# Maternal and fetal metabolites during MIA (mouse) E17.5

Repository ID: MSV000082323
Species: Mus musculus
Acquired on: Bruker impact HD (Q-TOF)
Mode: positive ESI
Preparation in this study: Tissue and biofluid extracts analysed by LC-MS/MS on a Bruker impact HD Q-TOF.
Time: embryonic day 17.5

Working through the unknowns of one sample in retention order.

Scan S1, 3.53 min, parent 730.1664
m [4–15 %] at m/z 129.1047	137.0601	142.0866	174.0560	175.0581	184.0956	261.1330	349.0709	423.0966	428.0284	575.8824.
s [15–50 %] at m/z 136.0620	159.0571 [C6H11N2OS+]	201.0705	304.1389	348.0715.
vs [> 50 %] at m/z 303.1345	730.1675 [C23H38N7O14P2S+ precursor].
What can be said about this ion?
[M+H]+ of C23H37N7O14P2S; best candidate, uncertain: 3'-dephospho-acetyl-coenzyme A, CC(=O)SCCNC(=O)CCNC(=O)C(O)C(C)(C)COP(=O)(O)OP(=O)(O)OCC1OC(n2cnc3c(N)ncnc32)C(O)C1O. Likely class: Fatty Acyls.
Ranked candidates for C23H37N7O14P2S [M+H]+: 3'-dephospho-acetyl-coenzyme A, CC(=O)SCCNC(=O)CCNC(=O)C(O)C(C)(C)COP(=O)(O)OP(=O)(O)OCC1OC(n2cnc3c(N)ncnc32)C(O)C1O (0.68) | not listed (0.32)

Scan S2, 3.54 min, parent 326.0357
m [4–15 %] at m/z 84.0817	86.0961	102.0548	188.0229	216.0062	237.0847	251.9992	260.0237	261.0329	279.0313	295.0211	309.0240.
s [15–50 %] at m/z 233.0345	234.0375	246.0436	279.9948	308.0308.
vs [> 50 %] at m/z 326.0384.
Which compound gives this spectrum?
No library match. Formula: undetermined. By mass alone: 102.0548 C4H8NO2+, 86.0961 C5H12N+. Possible markers: 86.0961 (leucine or isoleucine immonium).

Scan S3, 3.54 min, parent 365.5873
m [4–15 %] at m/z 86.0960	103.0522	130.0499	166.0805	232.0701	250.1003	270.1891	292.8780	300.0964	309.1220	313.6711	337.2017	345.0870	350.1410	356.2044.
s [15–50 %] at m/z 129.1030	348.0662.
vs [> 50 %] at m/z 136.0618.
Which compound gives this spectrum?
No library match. Formula: undetermined. By mass alone: 130.0499 C5H8NO3+, 86.0960 C5H12N+.

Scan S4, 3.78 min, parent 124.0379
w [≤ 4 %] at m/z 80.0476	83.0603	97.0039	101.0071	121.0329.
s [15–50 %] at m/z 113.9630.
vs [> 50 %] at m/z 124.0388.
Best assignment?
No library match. Formula: undetermined. Losses from the precursor: CO2 to 80.0476.

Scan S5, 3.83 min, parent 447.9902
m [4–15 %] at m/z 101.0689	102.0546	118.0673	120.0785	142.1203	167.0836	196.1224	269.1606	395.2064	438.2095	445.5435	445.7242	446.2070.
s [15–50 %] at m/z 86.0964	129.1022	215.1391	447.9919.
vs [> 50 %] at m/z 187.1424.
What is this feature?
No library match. Formula: undetermined. By mass alone: 129.1022 C6H13N2O+, 102.0546 C4H8NO2+, 86.0964 C5H12N+. Possible markers: 86.0964 (leucine or isoleucine immonium).

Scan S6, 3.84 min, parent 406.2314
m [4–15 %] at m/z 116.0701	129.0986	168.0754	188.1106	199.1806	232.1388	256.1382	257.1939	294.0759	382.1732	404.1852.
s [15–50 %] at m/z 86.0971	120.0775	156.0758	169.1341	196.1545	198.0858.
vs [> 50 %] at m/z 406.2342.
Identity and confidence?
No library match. Formula: undetermined. By mass alone: 168.0754 C7H10N3O2+, 156.0758 C6H10N3O2+, 116.0701 C5H10NO2+.

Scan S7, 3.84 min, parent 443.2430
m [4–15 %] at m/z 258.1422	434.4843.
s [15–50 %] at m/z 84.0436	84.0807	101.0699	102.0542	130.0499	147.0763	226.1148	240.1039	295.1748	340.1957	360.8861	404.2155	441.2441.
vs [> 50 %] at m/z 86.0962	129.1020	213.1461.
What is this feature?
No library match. Formula: undetermined. By mass alone: 130.0499 C5H8NO3+, 129.1020 C6H13N2O+, 102.0542 C4H8NO2+, 101.0699 C4H9N2O+, 86.0962 C5H12N+, 84.0807 C5H10N+, 84.0436 C4H6NO+. Possible markers: 86.0962 (leucine or isoleucine immonium), 84.0807 (lysine or pipecolate immonium), 84.0436 (glutamate or glutamine fragment).

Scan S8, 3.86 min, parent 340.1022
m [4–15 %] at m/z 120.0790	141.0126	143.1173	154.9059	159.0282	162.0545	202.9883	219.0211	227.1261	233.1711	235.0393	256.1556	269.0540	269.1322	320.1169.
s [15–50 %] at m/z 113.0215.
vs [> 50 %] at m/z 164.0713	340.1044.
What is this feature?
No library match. Formula: undetermined.

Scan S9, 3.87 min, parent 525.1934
m [4–15 %] at m/z 84.0440 [C4H6NO+]	86.0961 [C5H12N+]	101.0707 [C4H9N2O+]	106.0476	129.1013 [C6H13N2O+]	133.0500 [C6H5N4+]	204.0884	209.0831	226.1168 [C10H16N3O3+]	230.1012 [C10H16NO5+]	301.1169 [C16H17N2O4+]	361.1255	394.1553	525.1962 [C21H29N6O10+ precursor].
s [15–50 %] at m/z 216.0869 [C10H10N5O+]	240.0860	300.1082 [C14H14N5O3+].
vs [> 50 %] at m/z 393.1507 [C16H21N6O6+ (loss of C5H8O4)].
What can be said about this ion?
[M+H]+ of C21H28N6O10, probably COC(=O)NC(C(=O)OC)C(O)Cc1c(C)nc2n(C)c3c(ncn3C3OC(CO)C(O)C3O)c(=O)n12. Likely class: Purine nucleosides.
Ranked candidates for C21H28N6O10 [M+H]+: COC(=O)NC(C(=O)OC)C(O)Cc1c(C)nc2n(C)c3c(ncn3C3OC(CO)C(O)C3O)c(=O)n12 (0.70) | not listed (0.30)

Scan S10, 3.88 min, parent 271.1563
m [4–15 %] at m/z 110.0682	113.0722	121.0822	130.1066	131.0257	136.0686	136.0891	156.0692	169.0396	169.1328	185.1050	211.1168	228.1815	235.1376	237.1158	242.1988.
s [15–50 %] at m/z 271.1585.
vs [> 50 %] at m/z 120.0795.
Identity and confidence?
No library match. Formula: undetermined. By mass alone: 169.1328 C9H17N2O+, 120.0795 C8H10N+. Possible markers: 120.0795 (phenylalanine immonium).

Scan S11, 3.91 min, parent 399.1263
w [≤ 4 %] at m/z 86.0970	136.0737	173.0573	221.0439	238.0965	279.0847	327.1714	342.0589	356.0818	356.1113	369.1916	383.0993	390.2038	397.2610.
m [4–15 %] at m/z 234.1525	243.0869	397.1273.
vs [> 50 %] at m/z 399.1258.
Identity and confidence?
Tentative composition C17H20N4NaO6+. This ion alone may not settle the call.

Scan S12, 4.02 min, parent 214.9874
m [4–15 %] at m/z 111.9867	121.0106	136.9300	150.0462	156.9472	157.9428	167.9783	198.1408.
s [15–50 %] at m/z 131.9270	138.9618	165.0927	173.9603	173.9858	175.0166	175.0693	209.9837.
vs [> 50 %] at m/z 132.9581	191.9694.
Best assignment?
Reads as inorganic or metal-containing ion.

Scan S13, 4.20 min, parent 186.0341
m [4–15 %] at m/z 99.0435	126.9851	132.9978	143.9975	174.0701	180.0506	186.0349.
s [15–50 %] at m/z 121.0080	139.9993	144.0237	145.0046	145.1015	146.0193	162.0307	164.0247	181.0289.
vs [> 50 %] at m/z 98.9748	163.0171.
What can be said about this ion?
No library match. Formula: undetermined. Losses from the precursor: C2H2O to 144.0237.

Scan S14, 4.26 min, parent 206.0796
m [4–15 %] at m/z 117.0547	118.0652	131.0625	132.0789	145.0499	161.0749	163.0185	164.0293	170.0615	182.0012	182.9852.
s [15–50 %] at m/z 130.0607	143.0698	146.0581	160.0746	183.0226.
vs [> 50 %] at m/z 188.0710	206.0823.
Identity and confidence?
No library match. Formula: undetermined. Losses from the precursor: CH2O2 to 160.0746, C2H4O2 to 146.0581, C2H2O3 to 132.0789. By mass alone: 143.0698 C7H11O3+, 118.0652 C8H8N+, 117.0547 C5H9O3+.

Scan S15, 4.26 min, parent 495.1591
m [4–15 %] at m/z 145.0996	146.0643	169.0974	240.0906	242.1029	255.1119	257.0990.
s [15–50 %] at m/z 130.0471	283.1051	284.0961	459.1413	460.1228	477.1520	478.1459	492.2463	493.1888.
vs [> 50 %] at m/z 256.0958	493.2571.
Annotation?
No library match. Formula: undetermined. By mass alone: 145.0996 C11H13+.

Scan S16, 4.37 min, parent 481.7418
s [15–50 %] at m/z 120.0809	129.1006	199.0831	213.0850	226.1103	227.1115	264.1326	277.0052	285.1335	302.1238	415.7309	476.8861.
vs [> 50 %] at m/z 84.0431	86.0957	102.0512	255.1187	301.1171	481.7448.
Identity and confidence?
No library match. Formula: undetermined. By mass alone: 120.0809 C8H10N+, 86.0957 C5H12N+. Possible markers: 120.0809 (phenylalanine immonium), 86.0957 (leucine or isoleucine immonium).

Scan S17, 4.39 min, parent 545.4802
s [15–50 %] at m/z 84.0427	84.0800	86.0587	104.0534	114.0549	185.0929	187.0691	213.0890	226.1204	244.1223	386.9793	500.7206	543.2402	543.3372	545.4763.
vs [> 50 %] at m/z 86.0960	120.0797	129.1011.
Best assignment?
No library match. Formula: undetermined. By mass alone: 120.0797 C8H10N+, 114.0549 C5H8NO2+, 86.0960 C5H12N+, 84.0800 C5H10N+. Possible markers: 120.0797 (phenylalanine immonium), 86.0960 (leucine or isoleucine immonium), 84.0800 (lysine or pipecolate immonium).

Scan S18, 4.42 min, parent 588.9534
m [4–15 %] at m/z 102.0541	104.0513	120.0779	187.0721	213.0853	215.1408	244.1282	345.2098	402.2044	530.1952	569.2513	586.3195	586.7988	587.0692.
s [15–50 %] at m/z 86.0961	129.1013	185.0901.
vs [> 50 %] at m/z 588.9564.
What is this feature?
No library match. Formula: undetermined. By mass alone: 102.0541 C4H8NO2+, 86.0961 C5H12N+. Possible markers: 86.0961 (leucine or isoleucine immonium).

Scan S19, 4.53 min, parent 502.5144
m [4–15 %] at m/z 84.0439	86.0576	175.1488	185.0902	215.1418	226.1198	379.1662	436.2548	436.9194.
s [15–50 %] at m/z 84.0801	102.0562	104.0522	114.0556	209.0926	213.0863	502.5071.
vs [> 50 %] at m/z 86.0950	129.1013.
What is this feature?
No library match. Formula: undetermined. By mass alone: 84.0801 C5H10N+, 84.0439 C4H6NO+. Possible markers: 84.0801 (lysine or pipecolate immonium).

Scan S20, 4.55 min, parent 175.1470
w [≤ 4 %] at m/z 111.9815	167.0286.
m [4–15 %] at m/z 90.9478	117.0691 [C9H9+ (loss of C4H10)]	119.0831	120.0875	121.1015 [C9H13+ (loss of C4H6)]	128.9930	132.9352	133.9328	134.1086 [C10H14+•]	143.9553	147.1151 [C11H15+ (loss of C2H4)]	149.9485	155.9730	158.0007.
s [15–50 %] at m/z 133.1001 [C10H13+ (loss of C3H6)].
vs [> 50 %] at m/z 175.1471 [C13H19+ precursor].
Best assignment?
Tentative composition C13H19+. May be an in-source fragment.

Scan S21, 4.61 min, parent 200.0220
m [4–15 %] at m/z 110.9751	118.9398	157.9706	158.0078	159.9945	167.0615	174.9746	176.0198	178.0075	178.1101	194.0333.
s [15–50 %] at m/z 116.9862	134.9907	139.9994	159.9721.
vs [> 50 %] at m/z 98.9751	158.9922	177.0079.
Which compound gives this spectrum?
Probably not a sample metabolite as such: calcium adduct ion, CaC6H10NO4+.

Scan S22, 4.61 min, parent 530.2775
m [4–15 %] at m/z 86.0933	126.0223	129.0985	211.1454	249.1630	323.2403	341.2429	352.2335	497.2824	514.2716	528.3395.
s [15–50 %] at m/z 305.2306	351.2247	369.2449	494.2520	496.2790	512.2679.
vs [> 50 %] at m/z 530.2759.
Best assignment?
Tentative composition C26H44NO8S+. This spectrum alone may not be enough to confirm it.

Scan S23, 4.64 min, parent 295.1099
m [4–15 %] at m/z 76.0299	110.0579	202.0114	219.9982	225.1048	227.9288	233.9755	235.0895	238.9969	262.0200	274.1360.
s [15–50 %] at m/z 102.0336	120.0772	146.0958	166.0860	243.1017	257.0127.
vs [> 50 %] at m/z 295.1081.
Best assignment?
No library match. Ranked ion formulas (unconfirmed): C14H19N2O3S+, score 0.11. By mass alone: 166.0860 C9H12NO2+, 146.0958 C10H12N+, 102.0336 C7H4N+.

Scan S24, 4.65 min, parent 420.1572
w [≤ 4 %] at m/z 107.0491	211.1215	267.1041.
m [4–15 %] at m/z 123.0424	133.0613	212.1301	225.1003 [C14H13N2O+ (loss of C6H13NO4S)]	239.1184	240.1230 [C12H18NO4+ (loss of C8H8N2OS)]	243.1012 [C15H15O3+ (loss of C5H11N3O2S)]	300.1406.
vs [> 50 %] at m/z 299.1386 [C17H19N2O3+ (loss of C3H7NO2S)].
What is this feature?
Ion C20H26N3O5S+, likely [M+H]+ of C20H25N3O5S; structure open.

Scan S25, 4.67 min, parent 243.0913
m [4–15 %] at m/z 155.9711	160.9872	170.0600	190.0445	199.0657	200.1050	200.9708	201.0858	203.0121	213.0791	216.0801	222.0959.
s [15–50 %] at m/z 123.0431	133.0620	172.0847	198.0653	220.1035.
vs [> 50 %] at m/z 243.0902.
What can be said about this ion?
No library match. Formula: undetermined. Losses from the precursor: HCN to 216.0801, CH2O to 213.0791.
